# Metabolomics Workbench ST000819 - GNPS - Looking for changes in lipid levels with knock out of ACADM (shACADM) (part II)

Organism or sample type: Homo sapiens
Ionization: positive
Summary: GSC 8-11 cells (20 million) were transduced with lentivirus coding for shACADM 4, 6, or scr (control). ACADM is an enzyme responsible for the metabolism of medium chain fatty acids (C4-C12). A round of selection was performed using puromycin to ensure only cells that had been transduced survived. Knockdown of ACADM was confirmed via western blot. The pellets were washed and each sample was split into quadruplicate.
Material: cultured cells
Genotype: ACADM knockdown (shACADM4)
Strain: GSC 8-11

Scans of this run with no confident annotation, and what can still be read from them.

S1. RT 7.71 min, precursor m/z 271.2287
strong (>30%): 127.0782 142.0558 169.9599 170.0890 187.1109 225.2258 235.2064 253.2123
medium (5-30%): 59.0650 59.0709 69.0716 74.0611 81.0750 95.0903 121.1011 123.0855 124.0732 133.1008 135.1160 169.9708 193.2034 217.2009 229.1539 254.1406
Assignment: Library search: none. Formula: undetermined.

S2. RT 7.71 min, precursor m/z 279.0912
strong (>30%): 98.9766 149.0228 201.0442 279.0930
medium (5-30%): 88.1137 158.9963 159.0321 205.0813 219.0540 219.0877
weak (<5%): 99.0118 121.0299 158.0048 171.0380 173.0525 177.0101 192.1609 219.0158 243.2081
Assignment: Reads as metal adduct ion.

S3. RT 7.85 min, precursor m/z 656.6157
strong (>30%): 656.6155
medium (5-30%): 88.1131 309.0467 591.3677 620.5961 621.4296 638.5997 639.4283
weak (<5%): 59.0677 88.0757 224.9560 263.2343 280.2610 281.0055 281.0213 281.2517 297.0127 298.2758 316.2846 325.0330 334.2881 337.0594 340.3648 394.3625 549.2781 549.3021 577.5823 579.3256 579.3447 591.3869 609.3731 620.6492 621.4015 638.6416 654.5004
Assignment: Tentative composition C40H82NO5+.

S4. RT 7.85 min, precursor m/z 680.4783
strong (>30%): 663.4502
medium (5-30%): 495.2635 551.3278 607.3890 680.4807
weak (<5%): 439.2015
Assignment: [M+NH4]+ of C42H63O4P, probably Tris(2,4-di-tert-butylphenyl)phosphate, CC(C)(C)c1ccc(OP(=O)(Oc2ccc(C(C)(C)C)cc2C(C)(C)C)Oc2ccc(C(C)(C)C)cc2C(C)(C)C)c(C(C)(C)C)c1. Class: Organic phosphoric acids and derivatives.
Annotated peaks: 495.2635: C30H40O4P+ | 551.3278: C34H48O4P+ | 607.3890: C38H56O4P+ loss of C4H11N | 663.4502: C42H64O4P+ loss of NH3 | 680.4807: C42H67NO4P+ precursor
Possible structures for C42H63O4P [M+NH4]+ (probability): Tris(2,4-di-tert-butylphenyl)phosphate, CC(C)(C)c1ccc(OP(=O)(Oc2ccc(C(C)(C)C)cc2C(C)(C)C)Oc2ccc(C(C)(C)C)cc2C(C)(C)C)c(C(C)(C)C)c1, p=0.73 | none of these, p=0.27

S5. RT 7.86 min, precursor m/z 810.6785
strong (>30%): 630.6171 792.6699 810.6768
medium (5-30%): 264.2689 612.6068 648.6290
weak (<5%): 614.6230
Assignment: Tentatively the lipid HexCer 42:2;O2 (C48H91NO8, [M+H]+).
Annotated peaks: 264.2689: C18H34N+ | 612.6068: C42H78NO+ | 630.6171: C42H80NO2+ | 648.6290: C42H82NO3+ | 792.6699: C48H90NO7+ loss of H2O | 810.6768: C48H92NO8+ precursor

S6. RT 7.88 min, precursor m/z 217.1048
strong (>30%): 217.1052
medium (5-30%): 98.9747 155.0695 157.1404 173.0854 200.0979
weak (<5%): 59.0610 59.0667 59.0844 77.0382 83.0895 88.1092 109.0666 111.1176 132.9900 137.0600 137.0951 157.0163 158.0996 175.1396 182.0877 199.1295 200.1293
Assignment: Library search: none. Formula: undetermined. Small ions: 77.0382 C6H5+, 59.0610 C2H7N2+.

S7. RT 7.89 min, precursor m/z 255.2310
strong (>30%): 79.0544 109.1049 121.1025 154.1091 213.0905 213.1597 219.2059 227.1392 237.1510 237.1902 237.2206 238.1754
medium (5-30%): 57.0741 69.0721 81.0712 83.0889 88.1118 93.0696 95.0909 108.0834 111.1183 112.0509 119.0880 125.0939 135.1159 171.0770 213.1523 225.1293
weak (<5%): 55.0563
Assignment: Tentative composition C16H31O2+.

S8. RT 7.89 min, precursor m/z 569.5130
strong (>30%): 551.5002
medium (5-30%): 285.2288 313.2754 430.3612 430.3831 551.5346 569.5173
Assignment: Tentative composition C35H69O5+. Another ion of the same compound would help confirm this.
Annotated peaks: 551.5002: C35H67O4+ loss of H2O | 569.5173: C35H69O5+ precursor

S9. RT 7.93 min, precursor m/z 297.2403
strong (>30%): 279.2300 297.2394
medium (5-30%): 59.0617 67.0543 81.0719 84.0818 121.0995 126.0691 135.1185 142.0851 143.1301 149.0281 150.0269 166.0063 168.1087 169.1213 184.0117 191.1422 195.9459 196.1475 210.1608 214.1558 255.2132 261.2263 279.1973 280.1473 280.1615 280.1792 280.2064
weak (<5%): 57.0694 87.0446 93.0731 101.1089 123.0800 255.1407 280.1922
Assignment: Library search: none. Formula: undetermined. Mass differences fit H2O to 279.2300. Small ions: 67.0543 C5H7+, 57.0694 C4H9+.

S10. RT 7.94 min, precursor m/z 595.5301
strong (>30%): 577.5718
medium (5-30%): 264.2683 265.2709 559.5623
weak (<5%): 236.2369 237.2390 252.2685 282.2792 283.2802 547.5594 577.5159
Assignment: Tentative composition C37H71O5+. Much of the strong signal is not assigned to this ion.

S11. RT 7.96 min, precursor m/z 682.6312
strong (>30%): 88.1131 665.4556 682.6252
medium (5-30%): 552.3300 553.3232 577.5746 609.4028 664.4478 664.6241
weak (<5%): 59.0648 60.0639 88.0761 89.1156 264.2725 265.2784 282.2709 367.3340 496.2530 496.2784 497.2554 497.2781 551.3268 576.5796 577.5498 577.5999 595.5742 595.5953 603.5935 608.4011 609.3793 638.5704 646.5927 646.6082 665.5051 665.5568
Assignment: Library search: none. Formula: undetermined. Mass differences fit H2O to 664.6241. Small ions: 88.0761 C4H10NO+.

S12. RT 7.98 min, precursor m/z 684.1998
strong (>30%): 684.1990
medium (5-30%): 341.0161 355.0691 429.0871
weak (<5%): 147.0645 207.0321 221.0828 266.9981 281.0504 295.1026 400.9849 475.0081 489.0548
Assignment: Reads as siloxane background ion.

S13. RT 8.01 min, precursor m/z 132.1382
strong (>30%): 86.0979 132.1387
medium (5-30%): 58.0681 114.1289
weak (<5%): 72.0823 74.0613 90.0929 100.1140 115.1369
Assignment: Ion formula C7H18NO+; adduct and structure open. A better scan would help confirm this.

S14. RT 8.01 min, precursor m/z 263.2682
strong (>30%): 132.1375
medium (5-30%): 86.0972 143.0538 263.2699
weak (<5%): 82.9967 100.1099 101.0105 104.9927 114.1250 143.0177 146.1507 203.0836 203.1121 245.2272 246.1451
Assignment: Tentative composition C14H35N2O2+. Another ion of the same compound would help confirm this.
Annotated peaks: 86.0972: C5H12N+ | 132.1375: C7H18NO+ | 263.2699: C14H35N2O2+ precursor

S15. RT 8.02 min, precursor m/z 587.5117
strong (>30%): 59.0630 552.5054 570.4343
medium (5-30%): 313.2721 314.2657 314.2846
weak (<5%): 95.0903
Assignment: Ion formula C37H67N2O3+; adduct and structure open. Another ion of the same compound would help confirm this.

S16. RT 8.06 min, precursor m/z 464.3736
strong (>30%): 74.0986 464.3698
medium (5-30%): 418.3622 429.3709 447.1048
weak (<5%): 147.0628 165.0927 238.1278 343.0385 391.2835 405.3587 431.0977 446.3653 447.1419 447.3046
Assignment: Tentative composition C28H50NO4+. A better scan would help confirm this.
